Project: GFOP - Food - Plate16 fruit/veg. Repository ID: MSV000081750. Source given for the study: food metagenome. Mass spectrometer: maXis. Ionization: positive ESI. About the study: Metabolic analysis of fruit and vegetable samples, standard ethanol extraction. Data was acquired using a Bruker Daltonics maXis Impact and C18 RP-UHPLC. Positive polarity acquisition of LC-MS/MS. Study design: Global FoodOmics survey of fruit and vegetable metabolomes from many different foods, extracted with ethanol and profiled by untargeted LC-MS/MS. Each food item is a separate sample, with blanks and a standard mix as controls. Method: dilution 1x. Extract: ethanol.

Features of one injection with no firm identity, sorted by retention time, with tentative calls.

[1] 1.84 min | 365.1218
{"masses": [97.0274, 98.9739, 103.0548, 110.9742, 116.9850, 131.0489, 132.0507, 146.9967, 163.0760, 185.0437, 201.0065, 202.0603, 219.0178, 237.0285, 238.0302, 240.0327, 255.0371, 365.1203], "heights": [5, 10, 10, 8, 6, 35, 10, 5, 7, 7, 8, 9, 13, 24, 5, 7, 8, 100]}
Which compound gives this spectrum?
[M+Na]+ of C16H22O8; a weak lead is coniferin, COc1cc(C=CCO)ccc1OC1OC(CO)C(O)C(O)C1O or something close to it.

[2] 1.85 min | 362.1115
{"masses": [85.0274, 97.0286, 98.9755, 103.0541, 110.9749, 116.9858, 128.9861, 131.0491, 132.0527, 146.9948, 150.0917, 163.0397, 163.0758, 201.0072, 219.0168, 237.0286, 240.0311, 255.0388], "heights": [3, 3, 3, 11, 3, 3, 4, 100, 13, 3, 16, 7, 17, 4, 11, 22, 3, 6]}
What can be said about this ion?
Small ions: 150.0917 C9H12NO+, 103.0541 C8H7+.

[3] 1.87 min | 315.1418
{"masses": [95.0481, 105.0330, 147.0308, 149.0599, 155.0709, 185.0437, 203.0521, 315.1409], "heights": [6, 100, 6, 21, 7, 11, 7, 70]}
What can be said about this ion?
Ranked ion formulas (unconfirmed): C13H24NaO7+ 0.49.
